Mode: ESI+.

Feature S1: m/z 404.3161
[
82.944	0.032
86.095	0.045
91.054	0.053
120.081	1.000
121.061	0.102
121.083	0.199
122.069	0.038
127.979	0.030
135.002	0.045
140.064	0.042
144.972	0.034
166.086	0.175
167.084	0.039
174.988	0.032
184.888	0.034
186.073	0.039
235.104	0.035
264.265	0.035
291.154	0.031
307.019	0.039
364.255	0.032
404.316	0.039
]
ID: Likely Phe-C16:0, CCCCCCCCCCCCCCCC(=O)NC(Cc1ccccc1)C(=O)O or a close isomer (C25H41NO3, [M+H]+). This scan alone may not settle the call. Retention 7.0 min.
Chance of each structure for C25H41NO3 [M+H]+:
43% Phe-C16:0, CCCCCCCCCCCCCCCC(=O)NC(Cc1ccccc1)C(=O)O
57% something else

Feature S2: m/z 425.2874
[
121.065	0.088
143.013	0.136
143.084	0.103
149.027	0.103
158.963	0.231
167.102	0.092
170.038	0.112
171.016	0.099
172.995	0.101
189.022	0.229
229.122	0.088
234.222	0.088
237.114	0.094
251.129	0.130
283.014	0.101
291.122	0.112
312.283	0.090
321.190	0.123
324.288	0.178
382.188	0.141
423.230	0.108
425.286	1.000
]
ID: Best ion formula, uncertain: C22H42NaO6+. This scan alone may not settle the call. Retention 7.0 min.

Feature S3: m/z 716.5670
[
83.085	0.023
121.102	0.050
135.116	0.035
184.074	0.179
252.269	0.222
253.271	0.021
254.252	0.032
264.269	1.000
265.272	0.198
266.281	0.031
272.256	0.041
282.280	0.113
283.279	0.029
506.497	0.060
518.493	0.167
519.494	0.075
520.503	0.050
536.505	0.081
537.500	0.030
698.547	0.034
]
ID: Likely the lipid HexCer 34:1;O3 (C40H77NO9, [M+H]+). Retention 7.0 min.

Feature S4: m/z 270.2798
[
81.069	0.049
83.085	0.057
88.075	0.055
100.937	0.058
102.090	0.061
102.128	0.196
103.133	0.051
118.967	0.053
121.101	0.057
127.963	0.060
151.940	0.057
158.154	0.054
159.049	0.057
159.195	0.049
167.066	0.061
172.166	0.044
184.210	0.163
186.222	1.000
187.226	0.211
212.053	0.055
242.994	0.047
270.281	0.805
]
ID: Best ion formula, uncertain: C17H36NO+. Retention 7.0 min.

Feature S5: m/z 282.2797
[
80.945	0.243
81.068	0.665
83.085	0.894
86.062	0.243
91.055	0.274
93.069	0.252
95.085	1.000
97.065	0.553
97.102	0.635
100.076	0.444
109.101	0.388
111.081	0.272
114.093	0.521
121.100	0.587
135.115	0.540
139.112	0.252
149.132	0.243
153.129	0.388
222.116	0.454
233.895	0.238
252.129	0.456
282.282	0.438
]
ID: Ion formula C18H36NO+; adduct and structure open. Retention 7.0 min.

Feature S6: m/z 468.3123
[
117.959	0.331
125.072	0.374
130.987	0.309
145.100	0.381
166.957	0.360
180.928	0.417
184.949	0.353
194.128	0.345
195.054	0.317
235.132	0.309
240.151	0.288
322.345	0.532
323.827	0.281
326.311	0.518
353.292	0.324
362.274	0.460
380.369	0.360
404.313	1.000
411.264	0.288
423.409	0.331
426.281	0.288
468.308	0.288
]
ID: Best ion formula, uncertain: C29H42NO4+. This scan alone may not settle the call. Much of the strong signal is not assigned to this ion. Retention 6.9 min.

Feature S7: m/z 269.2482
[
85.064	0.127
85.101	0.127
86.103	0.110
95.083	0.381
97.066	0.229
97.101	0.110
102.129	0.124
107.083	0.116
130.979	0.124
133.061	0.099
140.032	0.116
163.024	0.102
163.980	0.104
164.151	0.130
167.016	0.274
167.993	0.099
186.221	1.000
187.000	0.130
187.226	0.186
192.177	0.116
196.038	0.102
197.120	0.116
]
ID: Best ion formula, uncertain: C17H33O2+. Much of the strong signal is not assigned to this ion. Retention 6.8 min.

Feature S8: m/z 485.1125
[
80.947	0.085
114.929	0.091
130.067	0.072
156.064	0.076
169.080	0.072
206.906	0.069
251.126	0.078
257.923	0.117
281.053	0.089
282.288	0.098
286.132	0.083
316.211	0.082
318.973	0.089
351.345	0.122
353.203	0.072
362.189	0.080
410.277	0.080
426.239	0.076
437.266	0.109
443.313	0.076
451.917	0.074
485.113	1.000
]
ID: Best ion formula, uncertain: C23H21F3N2NaO3S+. Another ion of the same compound would help confirm this. Retention 6.8 min.

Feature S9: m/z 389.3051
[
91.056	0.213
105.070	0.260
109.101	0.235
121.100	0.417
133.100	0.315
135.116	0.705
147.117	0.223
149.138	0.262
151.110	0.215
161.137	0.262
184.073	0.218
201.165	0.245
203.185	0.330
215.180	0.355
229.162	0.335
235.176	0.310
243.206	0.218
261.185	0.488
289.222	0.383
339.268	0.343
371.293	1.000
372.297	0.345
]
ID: Losses from the precursor: H2O to 371.293. Ion formula C25H41O3+; adduct and structure open. Retention 6.7 min.

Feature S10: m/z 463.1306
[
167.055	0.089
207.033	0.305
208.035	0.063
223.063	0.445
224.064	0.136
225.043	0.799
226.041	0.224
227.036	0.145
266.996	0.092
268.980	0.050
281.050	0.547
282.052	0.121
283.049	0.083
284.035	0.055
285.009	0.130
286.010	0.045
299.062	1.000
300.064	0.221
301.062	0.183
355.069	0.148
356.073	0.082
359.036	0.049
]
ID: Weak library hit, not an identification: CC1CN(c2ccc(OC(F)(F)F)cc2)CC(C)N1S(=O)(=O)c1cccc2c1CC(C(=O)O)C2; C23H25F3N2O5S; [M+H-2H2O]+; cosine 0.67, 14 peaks. Retention 6.8 min.

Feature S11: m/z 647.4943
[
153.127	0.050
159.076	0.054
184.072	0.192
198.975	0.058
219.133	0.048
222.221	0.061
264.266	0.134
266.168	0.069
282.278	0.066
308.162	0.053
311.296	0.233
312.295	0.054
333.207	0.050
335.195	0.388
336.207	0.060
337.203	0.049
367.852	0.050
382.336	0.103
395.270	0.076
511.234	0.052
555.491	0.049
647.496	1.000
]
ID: Low-mass fragments fit 159.076 C6H11N2O3+, 153.127 C10H17O+. Retention 6.9 min.

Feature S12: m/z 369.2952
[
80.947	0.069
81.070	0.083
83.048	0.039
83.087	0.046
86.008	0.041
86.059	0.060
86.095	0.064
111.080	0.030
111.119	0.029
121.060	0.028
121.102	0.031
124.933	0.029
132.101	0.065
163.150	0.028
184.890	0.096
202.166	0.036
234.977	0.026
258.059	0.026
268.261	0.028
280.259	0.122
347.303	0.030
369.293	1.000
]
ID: Low-mass fragments fit 121.102 C9H13+, 86.059 C4H8NO+, 81.070 C6H9+. Retention 7.0 min.

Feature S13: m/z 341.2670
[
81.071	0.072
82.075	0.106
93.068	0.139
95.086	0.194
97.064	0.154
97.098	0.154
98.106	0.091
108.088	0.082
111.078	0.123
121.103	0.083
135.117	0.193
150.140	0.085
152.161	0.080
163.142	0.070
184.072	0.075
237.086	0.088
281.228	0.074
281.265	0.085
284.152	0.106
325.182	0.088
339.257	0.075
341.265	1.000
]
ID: Low-mass fragments fit 135.117 C10H15+, 97.064 C6H9O+, 95.086 C7H11+. Retention 6.7 min.

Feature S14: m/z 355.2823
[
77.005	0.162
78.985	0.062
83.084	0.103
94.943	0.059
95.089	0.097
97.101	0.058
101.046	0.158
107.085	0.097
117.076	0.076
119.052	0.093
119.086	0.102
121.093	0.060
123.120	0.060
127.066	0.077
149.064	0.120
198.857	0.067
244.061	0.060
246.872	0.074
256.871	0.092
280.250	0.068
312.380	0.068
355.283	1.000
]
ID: Best ion formula, uncertain: C21H39O4+. This scan alone may not settle the call. Retention 6.7 min.

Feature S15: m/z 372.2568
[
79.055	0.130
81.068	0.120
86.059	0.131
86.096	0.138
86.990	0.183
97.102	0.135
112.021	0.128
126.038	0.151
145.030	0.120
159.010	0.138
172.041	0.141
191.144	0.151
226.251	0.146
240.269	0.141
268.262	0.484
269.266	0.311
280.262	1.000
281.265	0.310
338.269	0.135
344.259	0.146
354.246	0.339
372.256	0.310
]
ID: Losses from the precursor: H2O to 354.246, H2S to 338.269. Best ion formula, uncertain: C20H38NO3S+. Retention 7.0 min.

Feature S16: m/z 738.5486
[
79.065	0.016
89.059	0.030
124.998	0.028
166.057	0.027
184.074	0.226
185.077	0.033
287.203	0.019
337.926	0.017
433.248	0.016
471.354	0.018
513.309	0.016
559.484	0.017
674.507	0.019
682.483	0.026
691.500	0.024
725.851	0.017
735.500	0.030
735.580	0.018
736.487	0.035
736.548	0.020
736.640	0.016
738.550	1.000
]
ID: Losses from the precursor: C4H8 to 682.483. Low-mass fragments fit 89.059 C4H9O2+. Retention 7.0 min.

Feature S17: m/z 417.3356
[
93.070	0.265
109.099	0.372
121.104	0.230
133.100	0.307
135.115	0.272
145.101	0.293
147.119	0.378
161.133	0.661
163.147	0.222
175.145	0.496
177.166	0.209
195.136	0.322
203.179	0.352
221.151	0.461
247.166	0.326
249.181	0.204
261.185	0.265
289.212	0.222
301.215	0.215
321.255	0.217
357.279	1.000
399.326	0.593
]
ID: Losses from the precursor: H2O to 399.326. Ion formula C27H45O3+; adduct and structure open. Retention 6.9 min.

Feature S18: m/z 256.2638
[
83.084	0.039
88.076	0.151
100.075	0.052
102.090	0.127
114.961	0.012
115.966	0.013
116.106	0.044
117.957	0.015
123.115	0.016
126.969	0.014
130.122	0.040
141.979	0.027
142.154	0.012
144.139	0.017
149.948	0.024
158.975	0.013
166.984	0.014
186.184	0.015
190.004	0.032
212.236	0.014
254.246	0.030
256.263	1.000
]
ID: Ion C16H34NO+, likely [M+H]+ of C16H33NO; structure open. Retention 6.9 min.

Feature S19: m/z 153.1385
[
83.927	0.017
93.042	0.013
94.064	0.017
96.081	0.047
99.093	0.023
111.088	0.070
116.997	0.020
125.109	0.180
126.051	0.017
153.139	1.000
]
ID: Ion formula C9H17N2+; adduct and structure open. Retention 6.8 min.

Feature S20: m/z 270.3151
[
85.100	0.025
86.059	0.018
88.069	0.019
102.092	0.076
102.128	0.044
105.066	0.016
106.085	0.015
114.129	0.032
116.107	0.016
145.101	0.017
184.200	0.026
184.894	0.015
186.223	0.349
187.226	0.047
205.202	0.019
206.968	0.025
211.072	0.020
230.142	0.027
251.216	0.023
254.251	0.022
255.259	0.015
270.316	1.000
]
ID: Ion formula C18H40N+; adduct and structure open. This scan alone may not settle the call. Retention 7.0 min.

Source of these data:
Sample origin: Bacteroides fragilis
Instrument: maXis
Preparation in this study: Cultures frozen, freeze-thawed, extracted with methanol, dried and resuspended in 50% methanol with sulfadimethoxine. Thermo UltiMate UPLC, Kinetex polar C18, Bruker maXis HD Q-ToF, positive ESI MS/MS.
Medium: fecal culture medium with bile salts
Strain: Bacteroides fragilis CL05T00C42
Method: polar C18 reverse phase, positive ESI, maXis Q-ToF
Material: bacterial culture
Time: 72 h anaerobic incubation
Extract: methanol
Data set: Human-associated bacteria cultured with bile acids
Tags: bacteria, cultures, bile acids, anaerobes, LC-MS/MS, metabolomics
MassIVE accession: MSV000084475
